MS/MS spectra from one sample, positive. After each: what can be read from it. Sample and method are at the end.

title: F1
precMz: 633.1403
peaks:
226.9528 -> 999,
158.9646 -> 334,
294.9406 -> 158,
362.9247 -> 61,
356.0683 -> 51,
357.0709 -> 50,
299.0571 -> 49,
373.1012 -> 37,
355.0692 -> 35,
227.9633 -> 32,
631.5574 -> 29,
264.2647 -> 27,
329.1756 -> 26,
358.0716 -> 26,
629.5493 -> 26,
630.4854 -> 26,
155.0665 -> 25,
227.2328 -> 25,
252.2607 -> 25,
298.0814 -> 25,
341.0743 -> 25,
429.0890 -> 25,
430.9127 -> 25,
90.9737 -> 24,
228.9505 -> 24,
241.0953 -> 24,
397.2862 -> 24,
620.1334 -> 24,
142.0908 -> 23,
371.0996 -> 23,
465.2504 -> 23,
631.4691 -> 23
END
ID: Likely inorganic or metal-containing ion. Retention time: 45.6 min.

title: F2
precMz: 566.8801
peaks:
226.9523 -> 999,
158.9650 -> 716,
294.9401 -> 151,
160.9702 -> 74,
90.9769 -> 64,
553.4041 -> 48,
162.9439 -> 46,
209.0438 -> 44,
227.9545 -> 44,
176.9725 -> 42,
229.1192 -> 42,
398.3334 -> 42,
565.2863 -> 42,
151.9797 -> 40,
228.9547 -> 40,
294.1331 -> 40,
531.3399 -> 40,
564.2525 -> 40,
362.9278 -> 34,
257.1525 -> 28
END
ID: Likely inorganic or metal-containing ion. Retention time: 46.0 min.

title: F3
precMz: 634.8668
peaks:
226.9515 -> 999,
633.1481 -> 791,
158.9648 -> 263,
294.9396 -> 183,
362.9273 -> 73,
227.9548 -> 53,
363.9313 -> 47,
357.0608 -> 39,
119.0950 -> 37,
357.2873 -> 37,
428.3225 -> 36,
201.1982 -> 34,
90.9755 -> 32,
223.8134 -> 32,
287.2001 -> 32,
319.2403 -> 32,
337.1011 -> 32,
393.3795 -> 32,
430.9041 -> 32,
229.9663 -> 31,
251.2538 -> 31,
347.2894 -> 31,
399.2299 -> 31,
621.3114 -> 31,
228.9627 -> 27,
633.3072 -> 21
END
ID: Likely inorganic or metal-containing ion. Retention time: 45.5 min.

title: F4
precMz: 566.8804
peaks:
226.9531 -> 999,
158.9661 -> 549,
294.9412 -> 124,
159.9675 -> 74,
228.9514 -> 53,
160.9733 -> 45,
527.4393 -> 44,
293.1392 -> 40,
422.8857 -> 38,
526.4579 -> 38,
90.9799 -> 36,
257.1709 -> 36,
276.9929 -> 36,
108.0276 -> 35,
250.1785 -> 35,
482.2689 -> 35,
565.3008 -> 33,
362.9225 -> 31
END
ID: Likely inorganic or metal-containing ion. Retention time: 46.7 min.

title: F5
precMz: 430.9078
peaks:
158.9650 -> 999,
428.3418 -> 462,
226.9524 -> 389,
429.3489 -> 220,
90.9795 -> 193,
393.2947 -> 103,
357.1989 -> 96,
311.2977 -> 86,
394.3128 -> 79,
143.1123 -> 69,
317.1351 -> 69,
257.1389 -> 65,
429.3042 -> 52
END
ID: Likely inorganic or metal-containing ion. Retention time: 46.4 min.

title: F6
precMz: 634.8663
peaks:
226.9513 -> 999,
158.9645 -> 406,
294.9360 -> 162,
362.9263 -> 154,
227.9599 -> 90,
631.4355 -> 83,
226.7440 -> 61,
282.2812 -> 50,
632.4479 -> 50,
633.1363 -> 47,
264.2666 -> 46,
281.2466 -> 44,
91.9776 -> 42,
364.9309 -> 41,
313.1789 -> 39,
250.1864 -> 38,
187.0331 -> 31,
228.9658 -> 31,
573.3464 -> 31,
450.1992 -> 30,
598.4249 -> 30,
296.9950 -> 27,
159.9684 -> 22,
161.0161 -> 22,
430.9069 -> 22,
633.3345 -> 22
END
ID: Likely inorganic or metal-containing ion. Retention time: 47.6 min.

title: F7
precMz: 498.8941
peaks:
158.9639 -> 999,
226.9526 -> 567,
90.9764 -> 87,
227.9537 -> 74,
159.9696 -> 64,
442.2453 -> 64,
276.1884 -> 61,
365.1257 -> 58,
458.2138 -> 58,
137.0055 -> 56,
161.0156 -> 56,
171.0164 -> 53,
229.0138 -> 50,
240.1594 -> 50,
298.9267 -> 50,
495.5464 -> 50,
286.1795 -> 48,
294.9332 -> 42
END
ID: Likely inorganic or metal-containing ion. Retention time: 46.0 min.

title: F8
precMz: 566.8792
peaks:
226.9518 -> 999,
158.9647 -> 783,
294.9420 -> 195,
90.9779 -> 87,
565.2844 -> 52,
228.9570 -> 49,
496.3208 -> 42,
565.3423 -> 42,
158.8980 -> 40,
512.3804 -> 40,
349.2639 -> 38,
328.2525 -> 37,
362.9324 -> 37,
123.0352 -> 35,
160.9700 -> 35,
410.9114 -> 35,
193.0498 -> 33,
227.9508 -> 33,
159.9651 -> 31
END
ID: Likely inorganic or metal-containing ion. Retention time: 47.7 min.

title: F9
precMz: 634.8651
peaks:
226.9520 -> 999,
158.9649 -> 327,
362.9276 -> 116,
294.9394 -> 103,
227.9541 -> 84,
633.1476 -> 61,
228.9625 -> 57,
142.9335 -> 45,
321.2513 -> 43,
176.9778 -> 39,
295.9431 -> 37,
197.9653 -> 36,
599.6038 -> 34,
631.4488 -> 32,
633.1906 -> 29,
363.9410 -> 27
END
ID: Likely inorganic or metal-containing ion. Retention time: 47.0 min.

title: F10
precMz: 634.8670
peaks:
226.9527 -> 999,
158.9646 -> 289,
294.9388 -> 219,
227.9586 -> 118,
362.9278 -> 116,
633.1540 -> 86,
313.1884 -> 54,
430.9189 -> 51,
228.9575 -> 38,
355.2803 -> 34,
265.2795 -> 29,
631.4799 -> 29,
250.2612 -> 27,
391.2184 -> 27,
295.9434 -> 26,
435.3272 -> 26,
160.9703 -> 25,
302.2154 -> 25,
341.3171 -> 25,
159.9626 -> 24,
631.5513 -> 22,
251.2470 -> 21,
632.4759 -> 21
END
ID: Likely inorganic or metal-containing ion. Retention time: 46.2 min.

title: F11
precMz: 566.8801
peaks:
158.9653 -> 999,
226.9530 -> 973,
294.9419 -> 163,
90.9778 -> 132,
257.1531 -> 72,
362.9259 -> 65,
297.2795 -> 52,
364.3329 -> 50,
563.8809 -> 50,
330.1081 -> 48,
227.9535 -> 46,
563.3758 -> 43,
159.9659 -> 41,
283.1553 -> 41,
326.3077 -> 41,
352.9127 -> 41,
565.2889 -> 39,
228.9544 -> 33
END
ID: Likely inorganic or metal-containing ion. Retention time: 47.2 min.

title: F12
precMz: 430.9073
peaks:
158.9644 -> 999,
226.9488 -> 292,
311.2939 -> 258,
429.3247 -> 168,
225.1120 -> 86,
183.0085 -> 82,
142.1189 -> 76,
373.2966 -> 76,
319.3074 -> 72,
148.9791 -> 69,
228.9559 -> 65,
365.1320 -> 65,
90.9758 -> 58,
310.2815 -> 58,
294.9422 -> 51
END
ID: Likely inorganic or metal-containing ion. Retention time: 45.8 min.

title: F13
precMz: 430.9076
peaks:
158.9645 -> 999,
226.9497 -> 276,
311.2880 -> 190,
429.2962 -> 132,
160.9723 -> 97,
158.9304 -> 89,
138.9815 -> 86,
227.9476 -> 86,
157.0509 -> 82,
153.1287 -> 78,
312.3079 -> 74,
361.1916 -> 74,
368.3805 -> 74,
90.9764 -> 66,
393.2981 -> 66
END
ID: Likely inorganic or metal-containing ion. Retention time: 47.3 min.

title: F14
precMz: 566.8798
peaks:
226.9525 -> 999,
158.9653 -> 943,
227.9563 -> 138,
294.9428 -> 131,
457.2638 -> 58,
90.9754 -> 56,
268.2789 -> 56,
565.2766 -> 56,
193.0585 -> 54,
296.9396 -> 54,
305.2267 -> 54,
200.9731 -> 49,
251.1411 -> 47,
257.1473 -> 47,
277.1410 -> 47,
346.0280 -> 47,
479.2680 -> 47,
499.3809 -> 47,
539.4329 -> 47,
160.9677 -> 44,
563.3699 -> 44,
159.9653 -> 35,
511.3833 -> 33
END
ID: Likely inorganic or metal-containing ion. Retention time: 45.4 min.

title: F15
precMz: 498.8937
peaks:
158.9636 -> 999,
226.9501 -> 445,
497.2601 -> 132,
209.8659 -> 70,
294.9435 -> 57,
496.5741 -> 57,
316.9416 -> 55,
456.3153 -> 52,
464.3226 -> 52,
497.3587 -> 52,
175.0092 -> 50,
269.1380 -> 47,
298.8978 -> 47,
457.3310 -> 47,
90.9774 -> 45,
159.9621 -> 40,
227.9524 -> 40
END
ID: Likely inorganic or metal-containing ion. Retention time: 46.6 min.

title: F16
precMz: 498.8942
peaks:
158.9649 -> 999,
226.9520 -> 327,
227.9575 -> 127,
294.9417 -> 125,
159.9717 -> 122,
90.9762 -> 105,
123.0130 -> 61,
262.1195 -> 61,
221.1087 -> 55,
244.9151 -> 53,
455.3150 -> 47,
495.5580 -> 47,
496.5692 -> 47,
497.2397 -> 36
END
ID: Likely inorganic or metal-containing ion. Retention time: 47.3 min.

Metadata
Sample origin: Pseudomonas aeruginosa
MS platform: maXis
Preparation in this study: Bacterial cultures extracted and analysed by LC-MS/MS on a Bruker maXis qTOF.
Genotype: wild type
Treatment: phenazine-1-carboxamide
Strain: PAO1
Title: Paeruginosa PAO1 - PhzF2 metabolomics
Accession: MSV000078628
